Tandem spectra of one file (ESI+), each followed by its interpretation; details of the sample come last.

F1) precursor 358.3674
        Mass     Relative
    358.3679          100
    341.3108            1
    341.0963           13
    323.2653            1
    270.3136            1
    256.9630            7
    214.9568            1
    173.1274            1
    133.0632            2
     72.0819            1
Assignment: Best ion formula, uncertain: C22H48NO2+. RT = 1.3 min

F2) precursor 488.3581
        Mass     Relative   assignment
    488.3570          100  precursor
    471.3322           35 C26H47O7+ loss of NH3
    471.2741           32
    415.2117           21
    359.2064           18 C18H31O7+ from *c1ccc(OCCOCCOCCOCCOCCOCCO)cc1
    309.1761            7
    277.2156            8
    249.1124           18  C14H17O4+
    133.0646            9     C9H9O+
    119.0855           15     C9H11+
Assignment: [M+NH4]+ of C26H46O7, probably CC(C)(C)CC(C)(C)c1ccc(OCCOCCOCCOCCOCCOCCO)cc1. Class: Benzene and substituted derivatives. (p = 0.76). RT = 1.3 min.
Possible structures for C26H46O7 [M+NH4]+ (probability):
CC(C)(C)CC(C)(C)c1ccc(OCCOCCOCCOCCOCCOCCO)cc1, p=0.76
not listed, p=0.24

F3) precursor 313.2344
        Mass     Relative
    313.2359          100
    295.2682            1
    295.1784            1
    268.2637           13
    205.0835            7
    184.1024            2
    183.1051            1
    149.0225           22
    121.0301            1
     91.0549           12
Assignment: Best ion formula, uncertain: C16H34NaO4+. This ion alone may not settle the call. RT = 1.3 min

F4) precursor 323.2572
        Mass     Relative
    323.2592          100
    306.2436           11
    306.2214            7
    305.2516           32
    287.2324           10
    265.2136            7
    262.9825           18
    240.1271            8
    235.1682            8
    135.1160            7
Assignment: Best ion formula, uncertain: C20H35O3+. A better scan would help confirm this. RT = 1.3 min

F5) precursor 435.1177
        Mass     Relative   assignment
    435.1184          100  precursor
    418.3478            3
    418.3238            1
    418.2153            2
    393.1090           12
    347.1061            2
    206.1415           14 C12H18N2O+•
    191.1171           20 C11H15N2O+
    177.1037            2
    162.1025            1   C9H12N3+
Assignment: [M+H]+ of C18H19ClN6O5, probably CCN(CC)c1ccc(N=Nc2c(Cl)cc([N+](=O)[O-])cc2[N+](=O)[O-])c(NC(C)=O)c1. Class: Benzene and substituted derivatives. (p = 0.75). RT = 1.3 min.
Possible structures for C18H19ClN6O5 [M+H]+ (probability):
CCN(CC)c1ccc(N=Nc2c(Cl)cc([N+](=O)[O-])cc2[N+](=O)[O-])c(NC(C)=O)c1, p=0.75
not listed, p=0.25

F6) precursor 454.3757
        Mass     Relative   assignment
    454.3754          100  precursor
    437.3493           32 C23H49O7+ loss of NH3
    413.2798            5
    401.3550            4
    401.3383            7
    383.3299           18
    365.3184            3
    283.1751           23  C12H27O7+
    133.0851            8   C6H13O3+
     89.0587            3
Assignment: C23H52NO7+; most likely C23H48O7 as [M+NH4]+. No structure assigned. Class: Organooxygen compounds. A better scan would help confirm this. (p = 0.86). RT = 1.3 min.
Possible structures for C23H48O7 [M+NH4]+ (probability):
CCCCCCCCCCCOCCOCCOCCOCCOCCOCCO, p=0.32
CCCCCCCCCC(C)OCCOCCOCCOCCOCCOCCO (in silico), p=0.03
not listed, p=0.65

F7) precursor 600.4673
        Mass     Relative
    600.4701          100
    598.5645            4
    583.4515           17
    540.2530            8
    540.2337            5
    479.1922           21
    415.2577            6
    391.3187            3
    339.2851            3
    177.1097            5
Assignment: Best ion formula, uncertain: C30H66NO10+. RT = 1.3 min

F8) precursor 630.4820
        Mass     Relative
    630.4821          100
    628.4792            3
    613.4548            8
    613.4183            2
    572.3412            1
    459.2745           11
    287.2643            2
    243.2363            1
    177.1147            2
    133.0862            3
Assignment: Candidate ion formulas, none certain: C37H64N3O5+ 0.28. Neutral losses: NH3 to 613.4548. Small ions: 133.0862 C6H13O3+. Commonly read as 133.0862 (polyethylene glycol unit), though other structures fit. RT = 1.3 min

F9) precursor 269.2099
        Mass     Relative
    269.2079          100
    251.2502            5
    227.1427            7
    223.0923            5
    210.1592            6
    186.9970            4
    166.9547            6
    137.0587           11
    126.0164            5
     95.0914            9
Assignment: Best ion formula, uncertain: C14H30NaO3+. This ion alone may not settle the call. RT = 1.4 min

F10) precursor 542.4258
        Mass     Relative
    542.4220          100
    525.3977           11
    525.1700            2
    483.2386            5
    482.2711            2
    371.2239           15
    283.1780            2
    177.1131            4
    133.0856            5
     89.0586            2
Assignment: Neutral losses: NH3 to 525.3977. RT = 1.4 min

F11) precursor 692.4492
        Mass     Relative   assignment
    692.4487          100  precursor
    690.2479            1
    675.4661            1
    675.3579            2
    577.5210            2
    397.1964            1
    184.0720           20  C9H12O4+•
Assignment: Best ion formula, uncertain: C35H67NO10P+. (p = 0.61). RT = 1.4 min

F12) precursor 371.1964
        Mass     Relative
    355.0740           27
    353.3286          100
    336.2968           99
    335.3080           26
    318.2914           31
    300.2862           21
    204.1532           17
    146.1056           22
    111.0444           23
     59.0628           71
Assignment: Small ions: 111.0444 C6H7O2+. RT = 1.4 min

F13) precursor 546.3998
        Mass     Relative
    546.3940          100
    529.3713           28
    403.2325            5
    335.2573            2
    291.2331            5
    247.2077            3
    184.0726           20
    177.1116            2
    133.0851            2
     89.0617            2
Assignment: Neutral losses: NH3 to 529.3713. RT = 1.4 min

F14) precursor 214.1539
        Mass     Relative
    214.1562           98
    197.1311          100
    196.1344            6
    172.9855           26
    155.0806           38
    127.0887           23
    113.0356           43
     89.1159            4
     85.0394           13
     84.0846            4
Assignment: Neutral losses: C3H9N to 155.0806. Small ions: 85.0394 C3H5N2O+. RT = 1.4 min

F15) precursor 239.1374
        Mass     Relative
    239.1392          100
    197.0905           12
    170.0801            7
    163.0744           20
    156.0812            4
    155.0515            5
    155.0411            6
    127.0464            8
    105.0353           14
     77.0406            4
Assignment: Neutral losses: C3H6 to 197.0905. RT = 1.4 min

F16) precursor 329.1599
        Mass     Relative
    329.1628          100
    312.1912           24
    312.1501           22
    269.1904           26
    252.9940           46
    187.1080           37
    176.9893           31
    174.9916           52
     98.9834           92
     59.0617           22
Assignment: No annotation. RT = 1.5 min

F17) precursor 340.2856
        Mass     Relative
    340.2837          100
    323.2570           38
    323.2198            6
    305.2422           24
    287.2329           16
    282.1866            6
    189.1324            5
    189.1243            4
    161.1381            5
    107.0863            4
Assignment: Composition C20H38NO3+; not identified further. RT = 1.5 min

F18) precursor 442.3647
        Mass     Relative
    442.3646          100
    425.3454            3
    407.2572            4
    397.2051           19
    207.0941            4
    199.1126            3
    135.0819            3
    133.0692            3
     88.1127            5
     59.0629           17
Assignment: Small ions: 88.1127 C5H14N+. RT = 1.5 min

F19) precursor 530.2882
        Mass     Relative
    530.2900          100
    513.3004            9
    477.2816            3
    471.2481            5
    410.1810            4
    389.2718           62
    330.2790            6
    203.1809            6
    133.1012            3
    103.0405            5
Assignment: Best ion formula, uncertain: C26H45NO8P+. A better scan would help confirm this. RT = 1.5 min

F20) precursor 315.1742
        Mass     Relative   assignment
    315.1728           56  precursor
    195.1137            6
    117.0696          100      C9H9+
    115.0543           10      C9H7+
     91.0548           16      C7H7+
     90.0930            2
Assignment: Best ion formula, uncertain: C23H23O+. (p = 0.78). RT = 1.5 min

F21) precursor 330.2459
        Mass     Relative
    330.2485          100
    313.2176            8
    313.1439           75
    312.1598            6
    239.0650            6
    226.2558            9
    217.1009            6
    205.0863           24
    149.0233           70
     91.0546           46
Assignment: Neutral losses: NH3 to 313.2176. Small ions: 91.0546 C7H7+. Commonly read as 91.0546 (benzyl or tropylium), though other structures fit. RT = 1.5 min

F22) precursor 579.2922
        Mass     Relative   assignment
    579.2996           26  precursor
    562.2993            3
    301.1417          100 C16H22NaO4+
Assignment: Best ion formula, uncertain: C32H44NaO8+. A better scan would help confirm this. (p = 0.77). RT = 1.5 min

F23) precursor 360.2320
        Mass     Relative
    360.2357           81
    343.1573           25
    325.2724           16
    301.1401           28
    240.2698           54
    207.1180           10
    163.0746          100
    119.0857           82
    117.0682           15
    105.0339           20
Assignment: Small ions: 119.0857 C9H11+. RT = 1.6 min

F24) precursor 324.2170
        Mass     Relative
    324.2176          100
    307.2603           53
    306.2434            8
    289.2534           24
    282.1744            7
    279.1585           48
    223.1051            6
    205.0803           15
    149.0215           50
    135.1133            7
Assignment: Best ion formula, uncertain: C18H30NO4+. A better scan would help confirm this. RT = 1.6 min

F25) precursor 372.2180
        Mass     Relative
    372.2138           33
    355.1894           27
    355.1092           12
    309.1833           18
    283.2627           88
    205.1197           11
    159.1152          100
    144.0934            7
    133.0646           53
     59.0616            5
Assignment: Composition C22H30NO4+; not identified further. RT = 1.6 min

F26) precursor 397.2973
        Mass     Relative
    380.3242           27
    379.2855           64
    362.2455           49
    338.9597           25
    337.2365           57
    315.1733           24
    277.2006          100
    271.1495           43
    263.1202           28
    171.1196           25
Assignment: Candidate ion formulas, none certain: C23H41O5+ 0.63. Top candidate: [M+H]+ of C23H40O5. If C23H41O5+: assigned ions: 379.2855 C23H39O4+, 337.2365 C20H33O4+, 277.2006 C14H29O5+. Neutral losses: H2O to 379.2855. RT = 1.6 min

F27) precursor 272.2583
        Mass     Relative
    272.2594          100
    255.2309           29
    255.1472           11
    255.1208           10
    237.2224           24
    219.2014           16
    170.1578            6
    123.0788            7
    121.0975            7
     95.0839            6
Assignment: Composition C16H34NO2+; not identified further. RT = 1.7 min

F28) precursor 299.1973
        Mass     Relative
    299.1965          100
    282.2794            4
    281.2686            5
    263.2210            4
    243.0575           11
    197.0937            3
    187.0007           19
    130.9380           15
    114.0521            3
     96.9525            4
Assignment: Neutral losses: HCl to 263.2210. RT = 1.7 min

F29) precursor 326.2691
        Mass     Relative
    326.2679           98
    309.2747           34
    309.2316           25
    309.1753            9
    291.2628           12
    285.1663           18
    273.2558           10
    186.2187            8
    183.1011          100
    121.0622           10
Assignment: Not annotated. RT = 1.7 min

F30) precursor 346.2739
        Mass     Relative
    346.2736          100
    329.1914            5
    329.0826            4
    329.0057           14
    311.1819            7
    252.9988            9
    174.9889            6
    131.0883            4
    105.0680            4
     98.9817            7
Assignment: Best ion formula, uncertain: C22H36NO2+. A better scan would help confirm this. RT = 1.7 min

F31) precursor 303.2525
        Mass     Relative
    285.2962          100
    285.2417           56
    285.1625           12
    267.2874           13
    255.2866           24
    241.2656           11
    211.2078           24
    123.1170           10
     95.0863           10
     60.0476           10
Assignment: Composition C17H35O4+; not identified further. RT = 1.7 min

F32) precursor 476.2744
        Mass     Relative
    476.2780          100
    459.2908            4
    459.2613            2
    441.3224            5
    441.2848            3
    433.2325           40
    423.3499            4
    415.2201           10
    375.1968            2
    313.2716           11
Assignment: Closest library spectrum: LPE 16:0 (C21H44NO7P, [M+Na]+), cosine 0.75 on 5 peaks; too weak to name it. RT = 1.8 min

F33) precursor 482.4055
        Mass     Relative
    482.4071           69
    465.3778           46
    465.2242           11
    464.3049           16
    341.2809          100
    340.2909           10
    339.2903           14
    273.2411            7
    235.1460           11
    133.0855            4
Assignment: Best ion formula, uncertain: C25H56NO7+. This spectrum alone may not be enough to confirm it. RT = 1.8 min

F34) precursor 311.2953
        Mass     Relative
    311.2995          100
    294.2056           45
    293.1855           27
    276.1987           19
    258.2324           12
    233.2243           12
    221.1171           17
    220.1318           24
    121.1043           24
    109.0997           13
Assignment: Unassigned. RT = 1.8 min

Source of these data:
Source: Homo sapiens
Material: HuH-7_Lok liver cell line cells
Genotype: PNPLA3 wild type overexpression
Treatment: BSA-oleate
Strain: HuH-7_Lok
Dose: 200 µM oleate for 24 h
Medium: delipidated serum DMEM
Data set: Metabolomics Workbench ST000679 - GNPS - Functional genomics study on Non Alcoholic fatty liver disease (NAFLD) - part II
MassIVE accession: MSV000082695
